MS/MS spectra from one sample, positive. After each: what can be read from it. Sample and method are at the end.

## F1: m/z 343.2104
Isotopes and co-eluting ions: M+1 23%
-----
{157.013, 100} C6H5O5+;
{139.003, 98};
{111.008, 7} C5H3O3+;
{68.997, 2};
{57.070, 14} C4H9+
-----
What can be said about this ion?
[M+H]+ of C18H30O6; a weak lead is tributyl (Z)-prop-1-ene-1,2,3-tricarboxylate, CCCCOC(=O)C=C(CC(=O)OCCCC)C(=O)OCCCC or something close to it. (p = 0.53). Retention time: 2361 s.

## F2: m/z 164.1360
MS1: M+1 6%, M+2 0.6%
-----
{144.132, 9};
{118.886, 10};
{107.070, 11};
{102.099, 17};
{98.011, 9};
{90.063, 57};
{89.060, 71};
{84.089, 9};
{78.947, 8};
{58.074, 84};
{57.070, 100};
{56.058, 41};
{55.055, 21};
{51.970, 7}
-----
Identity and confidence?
No formula scored well. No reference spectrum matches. Retention time: 2352 s.

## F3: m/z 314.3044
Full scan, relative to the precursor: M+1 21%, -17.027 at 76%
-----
{253.180, 13};
{247.242, 48} C18H31+ loss of CH9NO2;
{176.223, 12};
{163.148, 19} C12H19+;
{149.133, 58} C11H17+;
{140.045, 10};
{135.117, 94} C10H15+;
{127.030, 11};
{125.096, 14} C8H13O+;
{123.117, 16} C9H15+;
{122.941, 11};
{121.101, 60} C9H13+;
{111.117, 27} C8H15+;
{111.081, 25} C7H11O+;
{109.101, 61} C8H13+;
{107.086, 24} C8H11+;
{107.073, 11};
{97.101, 76} C7H13+;
{97.065, 25} C6H9O+;
{95.086, 78} C7H11+;
{93.070, 28} C7H9+;
{85.101, 17} C6H13+;
{83.085, 86} C6H11+;
{81.070, 68} C6H9+;
{71.086, 24} C5H11+;
{71.049, 13} C4H7O+;
{69.070, 100} C5H9+;
{67.054, 16} C5H7+;
{57.070, 80} C4H9+;
{55.054, 22} C4H7+
-----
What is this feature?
Likely formula C19H36O2 ([M+NH4]+, ion C19H40NO2+). Class: Fatty Acyls. (p = 0.72). Retention time: 2352 s.

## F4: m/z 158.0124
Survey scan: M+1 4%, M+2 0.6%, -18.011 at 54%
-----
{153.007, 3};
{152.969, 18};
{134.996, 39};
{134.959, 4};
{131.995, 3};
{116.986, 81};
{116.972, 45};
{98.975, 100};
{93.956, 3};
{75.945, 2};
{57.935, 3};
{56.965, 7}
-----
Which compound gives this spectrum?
Likely inorganic or metal-containing ion. (p = 0.80). Retention time: 2362 s.

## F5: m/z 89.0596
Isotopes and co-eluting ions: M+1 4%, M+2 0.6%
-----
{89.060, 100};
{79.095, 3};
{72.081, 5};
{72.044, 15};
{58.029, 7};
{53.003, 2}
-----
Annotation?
Tentative composition C4H9O2+. This ion alone may not settle the call. Retention time: 2364 s.

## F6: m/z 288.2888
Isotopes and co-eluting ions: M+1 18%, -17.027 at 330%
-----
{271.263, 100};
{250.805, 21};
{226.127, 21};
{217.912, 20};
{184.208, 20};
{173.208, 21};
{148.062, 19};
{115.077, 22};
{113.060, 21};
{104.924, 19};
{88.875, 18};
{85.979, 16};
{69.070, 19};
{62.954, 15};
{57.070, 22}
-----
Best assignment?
Composition C17H38NO2+; not identified further. Retention time: 2358 s.

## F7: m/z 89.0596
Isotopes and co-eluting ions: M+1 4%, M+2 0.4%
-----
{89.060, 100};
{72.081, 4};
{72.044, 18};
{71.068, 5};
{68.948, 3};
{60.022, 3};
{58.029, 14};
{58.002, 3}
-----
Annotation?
Tentative composition C4H9O2+. This ion alone may not settle the call. Retention time: 2349 s.

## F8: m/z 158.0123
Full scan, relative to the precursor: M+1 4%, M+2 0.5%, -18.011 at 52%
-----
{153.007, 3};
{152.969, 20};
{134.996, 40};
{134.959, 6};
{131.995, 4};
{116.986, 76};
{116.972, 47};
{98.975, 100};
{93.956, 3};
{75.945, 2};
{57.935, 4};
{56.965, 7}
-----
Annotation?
Likely inorganic or metal-containing ion. (p = 0.80). Retention time: 2355 s.

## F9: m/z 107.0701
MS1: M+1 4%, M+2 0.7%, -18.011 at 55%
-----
{107.070, 5} precursor;
{105.070, 3};
{99.890, 4};
{91.054, 4};
{89.060, 100} C4H9O2+ loss of H2O;
{79.054, 6};
{63.044, 6} C2H7O2+ loss of C2H4O;
{57.089, 3};
{57.049, 3}
-----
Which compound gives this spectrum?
Likely Diethylene glycol, OCCOCCO (C4H10O3, [M+H]+). Class: Organooxygen compounds. (p = 0.71). Retention time: 2354 s.
Ranked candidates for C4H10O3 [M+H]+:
Diethylene glycol, OCCOCCO 0.71
other 0.29

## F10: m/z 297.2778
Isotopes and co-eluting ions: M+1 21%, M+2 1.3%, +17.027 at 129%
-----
{265.252, 14} C18H33O+ loss of CH4O;
{247.242, 24} C18H31+ loss of CH6O2;
{191.179, 10};
{177.164, 15};
{165.164, 5} C12H21+;
{163.148, 25} C12H19+;
{153.127, 7} C10H17O+;
{149.132, 39} C11H17+;
{139.112, 14} C9H15O+;
{137.132, 5} C10H17+;
{135.117, 60} C10H15+;
{129.091, 5} C7H13O2+;
{125.132, 7} C9H17+;
{125.096, 17} C8H13O+;
{123.117, 16} C9H15+;
{121.101, 56} C9H13+;
{115.075, 5} C6H11O2+;
{111.117, 36} C8H15+;
{111.080, 23} C7H11O+;
{109.101, 39} C8H13+;
{107.085, 39} C8H11+;
{97.101, 77} C7H13+;
{97.065, 30} C6H9O+;
{95.085, 66} C7H11+;
{93.070, 33} C7H9+;
{85.101, 27} C6H13+;
{85.065, 5} C5H9O+;
{83.085, 90} C6H11+;
{81.070, 56} C6H9+;
{79.054, 13} C6H7+;
{71.086, 49} C5H11+;
{71.049, 5} C4H7O+;
{69.070, 100} C5H9+;
{67.054, 30} C5H7+;
{57.070, 67} C4H9+;
{55.055, 33} C4H7+
-----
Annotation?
Tentatively the lipid FA 18:1 methyl ester (C19H36O2, [M+H]+). (p = 0.65). Retention time: 2355 s.

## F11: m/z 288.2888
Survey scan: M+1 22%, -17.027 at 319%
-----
{271.263, 100} C17H35O2+ loss of NH3;
{221.957, 28};
{124.855, 25};
{103.075, 23} C5H11O2+;
{89.062, 22};
{86.038, 25};
{85.101, 24} C6H13+;
{71.086, 23} C5H11+;
{63.904, 22};
{57.070, 30} C4H9+
-----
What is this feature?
Tentatively the lipid FA 17:0 (C17H34O2, [M+NH4]+). (p = 0.51). Retention time: 2365 s.

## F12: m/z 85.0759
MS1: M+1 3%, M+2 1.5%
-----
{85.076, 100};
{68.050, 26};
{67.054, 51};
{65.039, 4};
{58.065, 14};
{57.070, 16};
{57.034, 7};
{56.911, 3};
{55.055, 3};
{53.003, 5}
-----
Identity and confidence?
Likely formula C4H8N2 ([M+H]+, ion C4H9N2+). Retention time: 2356 s.

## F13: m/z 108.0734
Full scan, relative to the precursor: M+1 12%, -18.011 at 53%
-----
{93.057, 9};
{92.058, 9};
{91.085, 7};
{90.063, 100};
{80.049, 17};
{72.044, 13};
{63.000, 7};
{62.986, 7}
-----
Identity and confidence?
Tentative composition C4H11O3+. What was isolated is the M+1 isotope of that ion. Retention time: 2356 s.

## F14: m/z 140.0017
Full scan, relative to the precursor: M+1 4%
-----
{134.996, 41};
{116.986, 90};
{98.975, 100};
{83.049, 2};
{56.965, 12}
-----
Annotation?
Likely inorganic or metal-containing ion. (p = 0.80). Retention time: 2356 s.

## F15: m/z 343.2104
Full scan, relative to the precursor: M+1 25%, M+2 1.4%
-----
{157.013, 96} C6H5O5+;
{139.003, 100};
{111.008, 6} C5H3O3+;
{57.070, 13} C4H9+
-----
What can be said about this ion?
[M+H]+ of C18H30O6; a weak lead is tributyl (Z)-prop-1-ene-1,2,3-tricarboxylate, CCCCOC(=O)C=C(CC(=O)OCCCC)C(=O)OCCCC or something close to it. Class: Carboxylic acids and derivatives. (p = 0.53). Retention time: 2353 s.

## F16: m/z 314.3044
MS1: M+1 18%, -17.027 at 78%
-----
{247.242, 48} C18H31+ loss of CH9NO2;
{203.161, 11};
{177.165, 14};
{163.148, 13} C12H19+;
{149.133, 59} C11H17+;
{140.136, 12};
{136.927, 11};
{135.117, 87} C10H15+;
{124.845, 11};
{121.101, 86} C9H13+;
{111.117, 27} C8H15+;
{111.080, 15} C7H11O+;
{110.963, 10};
{109.101, 53} C8H13+;
{107.085, 19} C8H11+;
{97.101, 100} C7H13+;
{97.065, 18} C6H9O+;
{95.086, 73} C7H11+;
{93.070, 19} C7H9+;
{85.101, 26} C6H13+;
{83.086, 96} C6H11+;
{81.070, 65} C6H9+;
{71.086, 56} C5H11+;
{69.070, 74} C5H9+;
{67.054, 26} C5H7+;
{60.952, 8};
{57.070, 89} C4H9+;
{56.030, 8};
{55.055, 42} C4H7+;
{52.994, 10};
{52.071, 8}
-----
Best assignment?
Likely formula C19H36O2 ([M+NH4]+, ion C19H40NO2+). Class: Fatty Acyls. (p = 0.72). Retention time: 2360 s.

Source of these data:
Species: Mus musculus
MS platform: Thermo Exactive Plus Orbitrap
Material: bone marrow-derived macrophages
Genotype: wild type
Treatment: medium control (no LPS, complete medium)
Method: HILIC, positive mode
Time: 9 h
Run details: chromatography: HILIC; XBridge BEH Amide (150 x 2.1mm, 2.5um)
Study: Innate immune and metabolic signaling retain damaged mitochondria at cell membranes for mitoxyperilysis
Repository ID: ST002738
